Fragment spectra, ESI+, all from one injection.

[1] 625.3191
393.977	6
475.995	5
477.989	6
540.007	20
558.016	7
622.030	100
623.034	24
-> Tentative composition C27H53NaO12P+. The selected precursor is its M+2 isotope peak. It comes off at 421 s.

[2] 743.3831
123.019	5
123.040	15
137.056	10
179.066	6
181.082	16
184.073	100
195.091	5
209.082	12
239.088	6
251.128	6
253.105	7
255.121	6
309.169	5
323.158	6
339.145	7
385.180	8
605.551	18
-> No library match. Formula: undetermined. It comes off at 490 s.

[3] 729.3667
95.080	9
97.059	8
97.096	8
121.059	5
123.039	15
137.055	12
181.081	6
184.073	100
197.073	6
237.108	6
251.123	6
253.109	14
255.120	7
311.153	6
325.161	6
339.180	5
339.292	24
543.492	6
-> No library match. Formula: undetermined. It comes off at 517 s.

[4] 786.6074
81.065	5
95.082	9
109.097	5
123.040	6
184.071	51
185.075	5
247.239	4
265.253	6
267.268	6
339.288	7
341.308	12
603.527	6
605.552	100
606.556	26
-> Ion formula C44H85NO8P+; adduct and structure open. Class: Glycerophospholipids. A better scan would help confirm this. (p = 0.95). It comes off at 525 s.
Annotated peaks: 605.552: C39H73O4+; 339.288: C21H39O3+; 267.268: C18H35O+; 265.253: C18H33O+

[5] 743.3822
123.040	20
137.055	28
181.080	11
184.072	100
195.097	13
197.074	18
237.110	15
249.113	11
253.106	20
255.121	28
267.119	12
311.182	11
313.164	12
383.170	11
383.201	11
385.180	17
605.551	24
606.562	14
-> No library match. Formula: undetermined. It comes off at 777 s.

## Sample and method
Species: Homo sapiens
MS platform: maXis
This injection: blank injection
Method: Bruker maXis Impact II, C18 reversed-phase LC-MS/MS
Extract: ethyl acetate and methanol
Material: sputum
Clinical group: cystic fibrosis
Data set: Longitudinal CF Sputum Samples
